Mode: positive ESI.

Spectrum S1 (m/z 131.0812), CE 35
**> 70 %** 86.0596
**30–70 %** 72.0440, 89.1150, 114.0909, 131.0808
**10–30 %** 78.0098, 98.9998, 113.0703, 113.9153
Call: Ion formula probably C5H11N2O2+. The spectrum may be mixed. RT 8.3 min.

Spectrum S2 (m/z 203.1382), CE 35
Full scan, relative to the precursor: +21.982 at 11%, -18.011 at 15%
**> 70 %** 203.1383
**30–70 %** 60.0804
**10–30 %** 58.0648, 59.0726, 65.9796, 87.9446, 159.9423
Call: Ion formula probably C9H19N2O3+. Confidence 0.51. RT 8.5 min.
Fragment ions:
58.0648 = C3H8N+
60.0804 = C3H10N+
203.1383 = C9H19N2O3+ precursor
Chance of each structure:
11% 3-acetamido-4-(trimethylazaniumyl)butanoate, CC(=O)NC(CC(=O)O)C[N+](C)(C)C as [M]+
3% 2-carbamoyl-2-(trimethylazaniumyl)pentanoate, CCCC(C(N)=O)(C(=O)[O-])[N+](C)(C)C as [M+H]+
86% something else

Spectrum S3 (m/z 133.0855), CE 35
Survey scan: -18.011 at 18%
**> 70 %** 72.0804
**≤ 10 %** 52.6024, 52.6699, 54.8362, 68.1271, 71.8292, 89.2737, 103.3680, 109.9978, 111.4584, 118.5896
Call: Ion formula probably C6H13O3+. Possibly formed in the source. Some main peaks are unassigned, so the spectrum may be mixed. RT 8.6 min.

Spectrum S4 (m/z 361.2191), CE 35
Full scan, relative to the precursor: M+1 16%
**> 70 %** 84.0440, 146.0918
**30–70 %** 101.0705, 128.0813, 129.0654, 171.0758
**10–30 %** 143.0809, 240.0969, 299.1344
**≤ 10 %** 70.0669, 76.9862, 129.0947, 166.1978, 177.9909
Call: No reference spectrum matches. Formula: undetermined. RT 8.7 min.

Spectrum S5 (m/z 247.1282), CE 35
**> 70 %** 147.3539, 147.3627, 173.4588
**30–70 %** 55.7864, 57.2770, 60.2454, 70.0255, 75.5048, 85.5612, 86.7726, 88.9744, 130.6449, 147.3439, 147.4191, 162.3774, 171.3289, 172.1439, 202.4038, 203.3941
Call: Ion formula probably C10H19N2O5+. This scan alone may not settle the call. Some main peaks are unassigned, so the spectrum may be mixed. RT 8.3 min.

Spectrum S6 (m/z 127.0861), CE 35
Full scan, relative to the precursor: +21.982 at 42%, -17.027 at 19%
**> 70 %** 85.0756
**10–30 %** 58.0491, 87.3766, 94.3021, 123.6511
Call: Likely formula C6H10N2O ([M+H]+, ion C6H11N2O+). This scan alone may not settle the call. Confidence 0.83. RT 8.5 min.
Fragment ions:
85.0756 = C4H9N2+ (loss of C2H2O)

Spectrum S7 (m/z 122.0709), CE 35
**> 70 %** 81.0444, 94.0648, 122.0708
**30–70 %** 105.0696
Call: Composition C6H8N3+; not identified further. RT 8.6 min.

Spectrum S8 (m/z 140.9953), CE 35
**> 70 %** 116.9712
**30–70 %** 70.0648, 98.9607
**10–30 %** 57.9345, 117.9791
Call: Likely inorganic or metal-containing ion. Confidence 0.80. RT 8.6 min.

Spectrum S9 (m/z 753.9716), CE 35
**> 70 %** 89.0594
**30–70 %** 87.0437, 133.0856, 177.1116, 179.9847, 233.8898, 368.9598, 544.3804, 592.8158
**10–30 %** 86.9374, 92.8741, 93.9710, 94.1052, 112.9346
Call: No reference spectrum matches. Formula: undetermined. The spectrum may be mixed. RT 8.3 min.

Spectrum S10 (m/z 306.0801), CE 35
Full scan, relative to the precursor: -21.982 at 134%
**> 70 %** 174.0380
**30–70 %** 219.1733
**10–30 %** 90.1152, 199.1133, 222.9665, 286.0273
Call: Composition C10H13N5NaO5+; not identified further. Another ion of the same compound would help confirm this. Some main peaks are unassigned, so the spectrum may be mixed. RT 8.6 min.

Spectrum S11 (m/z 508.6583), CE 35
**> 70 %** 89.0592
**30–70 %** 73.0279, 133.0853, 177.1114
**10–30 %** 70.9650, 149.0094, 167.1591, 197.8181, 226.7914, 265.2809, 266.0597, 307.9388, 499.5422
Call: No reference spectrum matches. Formula: undetermined. The spectrum may be mixed. RT 8.3 min.

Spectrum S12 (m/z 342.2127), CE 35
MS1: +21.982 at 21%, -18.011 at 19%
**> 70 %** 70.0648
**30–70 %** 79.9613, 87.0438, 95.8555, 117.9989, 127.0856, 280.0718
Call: Likely formula C15H27N5O4 ([M+H]+, ion C15H28N5O4+). Likely class: Polypeptides. This scan alone may not settle the call. Confidence 0.93. RT 8.6 min.
Fragment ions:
70.0648 = C4H8N+
87.0438 = C4H7O2+
127.0856 = C6H11N2O+

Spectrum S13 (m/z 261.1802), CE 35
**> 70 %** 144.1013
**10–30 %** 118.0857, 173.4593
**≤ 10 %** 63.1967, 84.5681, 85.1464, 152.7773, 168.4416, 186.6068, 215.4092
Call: Composition C12H25N2O4+; not identified further. Confidence 0.99. RT 8.4 min.
Fragment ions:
118.0857 = C5H12NO2+
144.1013 = C7H14NO2+

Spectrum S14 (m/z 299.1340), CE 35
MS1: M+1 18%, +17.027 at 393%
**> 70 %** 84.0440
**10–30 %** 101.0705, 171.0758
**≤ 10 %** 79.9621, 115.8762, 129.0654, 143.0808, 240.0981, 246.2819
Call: Likely formula C12H18N4O5 ([M+H]+, ion C12H19N4O5+). Likely class: Carboxylic acids and derivatives. Confidence 0.74. RT 8.7 min.
Fragment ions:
84.0440 = C4H6NO+
101.0705 = C4H9N2O+
129.0654 = C5H9N2O2+
143.0808 = C6H11N2O2+
171.0758 = C7H11N2O3+
Chance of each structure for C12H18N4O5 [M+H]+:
16% CC(=O)NC(CCC(N)=O)C(=O)NC1CCC(=O)NC1=O (in silico)
3% CC(=O)NC(CCC(N)=O)C(=O)NC(=O)C1CCC(=O)N1 (in silico)
81% something else

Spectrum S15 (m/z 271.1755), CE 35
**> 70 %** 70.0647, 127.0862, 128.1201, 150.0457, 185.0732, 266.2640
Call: Composition C12H23N4O3+; not identified further. This scan alone may not settle the call. RT 8.5 min.

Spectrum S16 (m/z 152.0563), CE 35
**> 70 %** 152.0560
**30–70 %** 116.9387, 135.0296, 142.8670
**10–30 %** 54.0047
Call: Ion formula probably C5H6N5O+. RT 8.6 min.

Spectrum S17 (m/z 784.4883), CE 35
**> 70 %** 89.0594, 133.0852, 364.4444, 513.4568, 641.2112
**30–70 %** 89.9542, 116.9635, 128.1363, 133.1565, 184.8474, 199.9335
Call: Ion formula probably C34H74NO18+. This scan alone may not settle the call. Some main peaks are unassigned, so the spectrum may be mixed. RT 8.4 min.

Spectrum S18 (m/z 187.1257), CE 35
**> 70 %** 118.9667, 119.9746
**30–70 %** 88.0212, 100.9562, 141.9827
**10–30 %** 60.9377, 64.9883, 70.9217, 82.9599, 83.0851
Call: Ion formula probably C9H19N2S+. Some main peaks are unassigned, so the spectrum may be mixed. The spectrum may be mixed. RT 8.5 min.

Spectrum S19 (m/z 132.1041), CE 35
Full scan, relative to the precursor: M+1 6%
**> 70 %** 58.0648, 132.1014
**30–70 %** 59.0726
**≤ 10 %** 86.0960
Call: Likely formula C6H13NO2 ([M+H]+, ion C6H14NO2+). Confidence 0.81. RT 8.3 min.
Fragment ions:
58.0648 = C3H8N+ (loss of C3H6O2)
132.1014 = C6H14NO2+ precursor

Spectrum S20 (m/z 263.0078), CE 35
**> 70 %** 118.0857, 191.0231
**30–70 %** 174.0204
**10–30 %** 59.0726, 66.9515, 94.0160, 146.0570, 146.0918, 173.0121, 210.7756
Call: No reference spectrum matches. Formula: undetermined. RT 8.4 min.

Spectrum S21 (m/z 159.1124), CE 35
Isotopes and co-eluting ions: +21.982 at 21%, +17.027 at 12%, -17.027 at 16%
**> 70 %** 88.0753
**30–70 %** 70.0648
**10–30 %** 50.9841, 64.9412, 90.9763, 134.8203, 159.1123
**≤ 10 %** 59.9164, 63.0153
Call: Composition C7H15N2O2+; not identified further. This scan alone may not settle the call. Confidence 0.93. RT 8.7 min.
Fragment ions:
70.0648 = C4H8N+ (loss of C3H7NO2)
88.0753 = C4H10NO+ (loss of C3H5NO)
159.1123 = C7H15N2O2+ precursor
Chance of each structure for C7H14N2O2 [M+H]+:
7% 3-amino-1-morpholin-4-ylpropan-1-one, NCCC(=O)N1CCOCC1
4% N-ethylmorpholine-4-carboxamide, CCNC(=O)N1CCOCC1
89% something else

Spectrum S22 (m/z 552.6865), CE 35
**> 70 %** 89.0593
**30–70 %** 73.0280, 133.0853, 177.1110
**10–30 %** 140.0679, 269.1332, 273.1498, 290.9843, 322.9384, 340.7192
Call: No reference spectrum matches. Formula: undetermined. The spectrum may be mixed. RT 8.5 min.

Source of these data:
Organism: Homo sapiens
Mass spectrometer: Obitrap ID-X Tribrid
Clinical group: deceased body donor
Decomposition stage: Skeletonised
Method: HILIC, positive ESI, metabolomics
Material: tibial bone
Time: 219 days post-mortem
Study: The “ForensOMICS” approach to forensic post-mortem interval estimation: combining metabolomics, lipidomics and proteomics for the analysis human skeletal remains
